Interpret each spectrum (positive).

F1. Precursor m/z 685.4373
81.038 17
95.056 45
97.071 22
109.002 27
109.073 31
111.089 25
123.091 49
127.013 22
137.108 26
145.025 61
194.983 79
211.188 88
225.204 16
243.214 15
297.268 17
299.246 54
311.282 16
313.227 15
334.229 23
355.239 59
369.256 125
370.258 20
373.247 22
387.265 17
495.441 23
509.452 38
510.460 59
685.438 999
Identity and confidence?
Composition C42H63NaO4P+; not identified further. This ion alone may not settle the call. Eluted at 7.0 min.

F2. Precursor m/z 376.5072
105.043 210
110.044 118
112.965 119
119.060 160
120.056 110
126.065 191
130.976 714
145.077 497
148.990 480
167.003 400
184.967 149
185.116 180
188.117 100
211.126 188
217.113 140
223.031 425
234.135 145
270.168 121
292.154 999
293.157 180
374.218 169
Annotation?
Likely inorganic or metal-containing ion. This scan alone may not settle the call. Eluted at 4.3 min.

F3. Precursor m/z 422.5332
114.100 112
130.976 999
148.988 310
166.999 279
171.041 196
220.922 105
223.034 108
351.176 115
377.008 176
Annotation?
Likely inorganic or metal-containing ion. This scan alone may not settle the call. Eluted at 5.4 min.

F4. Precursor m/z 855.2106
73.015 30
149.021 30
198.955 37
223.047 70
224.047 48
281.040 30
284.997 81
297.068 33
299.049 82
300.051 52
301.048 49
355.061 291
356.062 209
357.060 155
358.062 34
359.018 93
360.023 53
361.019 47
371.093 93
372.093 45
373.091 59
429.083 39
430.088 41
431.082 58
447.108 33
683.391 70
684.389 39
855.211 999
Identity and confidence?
Tentative composition C42H40NaO18+. This scan alone may not settle the call. Eluted at 7.6 min.
Assigned peaks: m/z 149.021 C6H6NaO3+; m/z 224.047 C14H8O3+•; m/z 301.048 C17H10NaO4+; m/z 357.060 C18H13O8+; m/z 361.019 C16H9O10+; m/z 373.091 C19H17O8+; m/z 430.088 C19H19NaO10+•; m/z 447.108 C25H19O8+; m/z 855.211 C42H40NaO18+ (precursor)

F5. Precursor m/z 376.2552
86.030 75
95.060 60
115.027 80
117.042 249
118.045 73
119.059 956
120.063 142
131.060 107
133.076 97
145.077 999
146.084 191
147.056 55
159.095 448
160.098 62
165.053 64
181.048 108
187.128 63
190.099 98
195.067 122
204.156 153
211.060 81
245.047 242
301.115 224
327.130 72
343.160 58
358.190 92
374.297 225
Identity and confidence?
Low-mass fragments fit 133.076 C8H9N2+, 131.060 C8H7N2+, 95.060 C5H7N2+. Eluted at 5.8 min.

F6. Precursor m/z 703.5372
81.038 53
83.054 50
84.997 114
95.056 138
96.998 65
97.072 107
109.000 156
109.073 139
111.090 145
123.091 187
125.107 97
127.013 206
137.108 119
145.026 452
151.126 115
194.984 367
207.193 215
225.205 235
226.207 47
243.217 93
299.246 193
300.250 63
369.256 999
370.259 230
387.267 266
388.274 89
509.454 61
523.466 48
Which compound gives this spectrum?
Low-mass fragments fit 137.108 C8H13N2+, 125.107 C7H13N2+. Eluted at 7.1 min.

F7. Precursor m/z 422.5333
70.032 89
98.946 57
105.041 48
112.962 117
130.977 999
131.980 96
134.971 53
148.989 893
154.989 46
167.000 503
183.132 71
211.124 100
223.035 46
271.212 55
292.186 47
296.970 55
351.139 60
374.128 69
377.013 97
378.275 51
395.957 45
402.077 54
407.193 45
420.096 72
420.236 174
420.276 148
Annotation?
Likely inorganic or metal-containing ion. Eluted at 4.4 min.

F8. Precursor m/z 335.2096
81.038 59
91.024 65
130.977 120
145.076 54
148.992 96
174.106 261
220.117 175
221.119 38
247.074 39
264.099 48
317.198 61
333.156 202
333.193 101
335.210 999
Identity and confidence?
Precursor loses H2O to 317.198. Low-mass fragments fit 145.076 C9H9N2+. Eluted at 4.4 min.

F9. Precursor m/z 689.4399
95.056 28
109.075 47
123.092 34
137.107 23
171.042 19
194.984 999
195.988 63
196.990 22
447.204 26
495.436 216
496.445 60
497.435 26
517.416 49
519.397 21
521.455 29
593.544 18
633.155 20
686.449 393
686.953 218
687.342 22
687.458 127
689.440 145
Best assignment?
Tentative composition C34H67NaO10P+. Eluted at 6.6 min.

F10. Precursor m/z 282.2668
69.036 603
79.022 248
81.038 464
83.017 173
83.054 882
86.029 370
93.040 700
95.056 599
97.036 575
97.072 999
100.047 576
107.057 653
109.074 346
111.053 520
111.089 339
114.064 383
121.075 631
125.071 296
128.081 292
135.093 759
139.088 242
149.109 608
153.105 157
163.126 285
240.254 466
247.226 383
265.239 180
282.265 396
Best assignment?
Precursor loses NH3 to 265.239. Eluted at 6.0 min.

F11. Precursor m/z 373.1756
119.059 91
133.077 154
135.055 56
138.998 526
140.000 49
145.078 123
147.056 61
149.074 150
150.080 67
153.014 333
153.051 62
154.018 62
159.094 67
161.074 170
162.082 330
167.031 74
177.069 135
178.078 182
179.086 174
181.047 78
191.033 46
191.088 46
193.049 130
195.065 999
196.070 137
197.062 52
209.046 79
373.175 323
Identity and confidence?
Tentative composition C20H25N2O5+. This ion alone may not settle the call. Eluted at 5.6 min.

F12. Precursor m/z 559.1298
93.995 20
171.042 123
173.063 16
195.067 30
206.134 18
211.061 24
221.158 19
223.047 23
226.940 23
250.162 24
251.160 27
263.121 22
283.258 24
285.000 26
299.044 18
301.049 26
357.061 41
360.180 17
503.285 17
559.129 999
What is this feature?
Tentative composition C26H25ClN6NaO3S+. This scan alone may not settle the call. Eluted at 6.2 min.
Possible structures for C26H25ClN6O3S [M+Na]+ (probability): 8% N#CCCN(C1CCCC1)S(=O)(=O)c1ccc(Nc2ncc3c(n2)-c2ccc(Cl)cc2NC(=O)C3)cc1; 3% [C-]#[N+]CCN(C1CCCC1)S(=O)(=O)c1ccc(Nc2ncc3c(n2)-c2ccc(Cl)cc2NC(=O)C3)cc1; 89% something else
Assigned peaks: m/z 93.995 CH4NO2S+; m/z 173.063 C8H13O2S+; m/z 226.940 C4HClN4NaO2S+; m/z 559.129 C26H25ClN6NaO3S+ (precursor)

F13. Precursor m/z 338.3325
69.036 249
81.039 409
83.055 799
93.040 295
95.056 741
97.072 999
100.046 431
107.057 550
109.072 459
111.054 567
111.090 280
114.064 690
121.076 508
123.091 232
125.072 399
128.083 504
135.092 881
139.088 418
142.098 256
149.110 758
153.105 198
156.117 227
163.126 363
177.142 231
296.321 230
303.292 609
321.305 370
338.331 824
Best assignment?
Precursor loses NH3 to 321.305, C2H2O to 296.321. Low-mass fragments fit 135.092 C8H11N2+, 121.076 C7H9N2+. Eluted at 6.7 min.

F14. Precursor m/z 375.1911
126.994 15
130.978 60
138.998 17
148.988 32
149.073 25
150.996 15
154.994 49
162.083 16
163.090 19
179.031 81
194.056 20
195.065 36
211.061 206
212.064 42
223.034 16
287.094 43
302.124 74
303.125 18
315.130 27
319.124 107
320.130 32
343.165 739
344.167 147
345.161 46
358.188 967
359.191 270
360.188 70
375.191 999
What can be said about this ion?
Tentative composition C20H27N2O5+. This ion alone may not settle the call. Eluted at 4.7 min.
Assigned peaks: m/z 211.061 C10H11O5+; m/z 343.165 C19H23N2O4+ loss of CH4O; m/z 358.188 C20H26N2O4+•; m/z 375.191 C20H27N2O5+ (precursor)

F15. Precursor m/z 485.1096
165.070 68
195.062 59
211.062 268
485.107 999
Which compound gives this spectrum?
Likely siloxane background ion. This scan alone may not settle the call. Eluted at 5.8 min.

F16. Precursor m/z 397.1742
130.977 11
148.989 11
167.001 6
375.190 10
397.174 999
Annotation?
Tentative composition C20H26N2NaO5+. This scan alone may not settle the call. Eluted at 4.6 min.

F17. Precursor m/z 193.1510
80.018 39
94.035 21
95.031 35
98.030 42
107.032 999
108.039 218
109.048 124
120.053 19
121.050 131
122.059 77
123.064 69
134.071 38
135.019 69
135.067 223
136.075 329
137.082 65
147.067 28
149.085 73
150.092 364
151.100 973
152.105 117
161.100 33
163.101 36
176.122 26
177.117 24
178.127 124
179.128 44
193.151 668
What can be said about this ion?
No confident match or formula. Eluted at 4.7 min.

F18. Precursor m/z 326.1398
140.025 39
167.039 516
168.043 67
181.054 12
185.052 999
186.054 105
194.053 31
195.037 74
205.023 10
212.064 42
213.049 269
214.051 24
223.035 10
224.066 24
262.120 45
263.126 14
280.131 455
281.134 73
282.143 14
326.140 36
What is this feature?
Tentative composition C19H20NO4+. Much of the strong signal is not assigned to this ion. Eluted at 4.7 min.

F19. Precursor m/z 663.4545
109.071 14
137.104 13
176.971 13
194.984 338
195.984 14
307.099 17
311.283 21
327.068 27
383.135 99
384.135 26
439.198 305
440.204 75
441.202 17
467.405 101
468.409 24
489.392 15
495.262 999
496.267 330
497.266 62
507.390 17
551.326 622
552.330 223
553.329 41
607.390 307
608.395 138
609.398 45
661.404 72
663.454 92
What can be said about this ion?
Composition C42H64O4P+; not identified further. This scan alone may not settle the call. Eluted at 7.3 min.

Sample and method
Source: Micrococcus sp.
Acquired on: impact HD
Preparation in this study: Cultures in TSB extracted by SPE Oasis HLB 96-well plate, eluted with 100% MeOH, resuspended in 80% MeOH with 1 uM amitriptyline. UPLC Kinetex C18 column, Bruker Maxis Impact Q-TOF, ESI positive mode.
Medium: TSB
Setting: human skin isolate
Extract: SPE HLB, 100% MeOH elution
Material: culture extract of skin isolate
Title: Human Skin Microbiome Isolates
